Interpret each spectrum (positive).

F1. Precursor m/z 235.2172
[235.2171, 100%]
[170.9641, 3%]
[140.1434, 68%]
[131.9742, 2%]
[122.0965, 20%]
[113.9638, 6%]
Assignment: Likely formula C15H26N2 ([M+H]+, ion C15H27N2+). (p = 0.79). Observed at 0.3 min.
Peaks:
- 235.2171 C15H27N2+ precursor
- 140.1434 C9H18N+ (C6H9N lost)
- 122.0965 C8H12N+
Chance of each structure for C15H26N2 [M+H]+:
- 4-(2,5-dimethylpyrrol-1-yl)-2,2,6,6-tetramethylpiperidine, Cc1ccc(C)n1C1CC(C)(C)NC(C)(C)C1 10%
- not listed 90%

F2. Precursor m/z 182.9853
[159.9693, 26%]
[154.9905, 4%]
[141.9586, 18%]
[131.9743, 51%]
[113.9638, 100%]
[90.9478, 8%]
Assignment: Likely inorganic or metal-containing ion. (p = 0.80). Observed at 0.3 min.

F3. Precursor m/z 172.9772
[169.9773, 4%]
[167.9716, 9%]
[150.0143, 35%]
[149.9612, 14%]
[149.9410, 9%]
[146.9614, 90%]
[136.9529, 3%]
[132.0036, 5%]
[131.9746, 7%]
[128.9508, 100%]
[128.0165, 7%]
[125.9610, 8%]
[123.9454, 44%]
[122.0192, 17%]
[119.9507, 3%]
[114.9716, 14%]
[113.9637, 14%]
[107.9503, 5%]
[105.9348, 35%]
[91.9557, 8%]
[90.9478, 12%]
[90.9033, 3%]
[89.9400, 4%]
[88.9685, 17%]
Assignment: Likely inorganic or metal-containing ion. (p = 0.80). Observed at 0.3 min.

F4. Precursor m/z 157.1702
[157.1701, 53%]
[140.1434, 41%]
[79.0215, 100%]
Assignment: Likely formula C9H20N2 ([M+H]+, ion C9H21N2+). Some main peaks are unassigned, so the spectrum may be mixed. Observed at 0.3 min.

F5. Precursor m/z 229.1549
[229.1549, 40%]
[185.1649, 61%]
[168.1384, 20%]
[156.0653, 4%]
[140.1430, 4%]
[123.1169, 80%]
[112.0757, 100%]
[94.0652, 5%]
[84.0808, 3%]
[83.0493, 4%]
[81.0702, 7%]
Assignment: [M+H]+ of C11H20N2O3; best candidate, uncertain: CC1(C)CC(NC(=O)C(=O)O)CC(C)(C)N1. (p = 0.56). Observed at 0.3 min.
Peaks:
- 229.1549 C11H21N2O3+ precursor
- 185.1649 C10H21N2O+ (CO2 lost)
- 168.1384 C10H18NO+ (CH3NO2 lost)
- 156.0653 C7H10NO3+ (C4H11N lost)
- 140.1430 C9H18N+ (C2H3NO3 lost)
- 123.1169 C9H15+
- 112.0757 C6H10NO+
- 94.0652 C6H8N+
- 83.0493 C5H7O+
- 81.0702 C6H9+
Chance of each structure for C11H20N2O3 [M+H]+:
- CC1(C)CC(NC(=O)C(=O)O)CC(C)(C)N1 56%
- not listed 44%

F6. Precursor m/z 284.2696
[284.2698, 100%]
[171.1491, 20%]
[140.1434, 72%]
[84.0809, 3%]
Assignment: Ranked ion formulas (unconfirmed): C16H34N3O+ (score 0.78, explains 87%). If right, neutral C16H33N3O, [M+H]+. If C16H34N3O+: assigned ions: 171.1491 C9H19N2O+, 140.1434 C9H18N+, 84.0809 C5H10N+. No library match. Observed at 0.4 min.

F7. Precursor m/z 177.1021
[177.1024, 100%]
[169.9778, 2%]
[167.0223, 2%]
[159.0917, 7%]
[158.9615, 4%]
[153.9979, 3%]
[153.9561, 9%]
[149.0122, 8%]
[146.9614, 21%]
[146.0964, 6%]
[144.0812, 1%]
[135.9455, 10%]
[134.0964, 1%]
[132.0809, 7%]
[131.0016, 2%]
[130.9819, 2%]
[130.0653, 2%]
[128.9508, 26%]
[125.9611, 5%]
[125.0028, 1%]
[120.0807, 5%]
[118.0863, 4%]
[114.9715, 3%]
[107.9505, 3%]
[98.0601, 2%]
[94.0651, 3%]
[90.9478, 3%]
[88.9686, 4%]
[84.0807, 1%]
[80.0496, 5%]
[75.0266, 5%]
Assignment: Best ion formula, uncertain: C10H13N2O+. Observed at 0.4 min.

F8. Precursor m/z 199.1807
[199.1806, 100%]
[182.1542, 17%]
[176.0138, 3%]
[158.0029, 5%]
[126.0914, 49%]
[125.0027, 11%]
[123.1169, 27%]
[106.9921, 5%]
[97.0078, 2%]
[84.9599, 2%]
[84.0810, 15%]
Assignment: [M+H]+ of C11H22N2O; best candidate, uncertain: N-(2,2,6,6-tetramethylpiperidin-4-yl)acetamide, CC(=O)NC1CC(C)(C)NC(C)(C)C1. (p = 0.53). Observed at 0.4 min.
Peaks:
- 199.1806 C11H23N2O+ precursor
- 182.1542 C11H20NO+ (NH3 lost)
- 126.0914 C7H12NO+ (C4H11N lost)
- 123.1169 C9H15+ (C2H8N2O lost)
- 84.0810 C5H10N+
Chance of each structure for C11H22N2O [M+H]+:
- N-(2,2,6,6-tetramethylpiperidin-4-yl)acetamide, CC(=O)NC1CC(C)(C)NC(C)(C)C1 53%
- not listed 47%

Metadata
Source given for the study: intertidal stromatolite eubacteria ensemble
Mass spectrometer: Q Exactive
Preparation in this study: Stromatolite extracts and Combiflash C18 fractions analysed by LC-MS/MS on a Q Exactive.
Setting: intertidal pool
Project: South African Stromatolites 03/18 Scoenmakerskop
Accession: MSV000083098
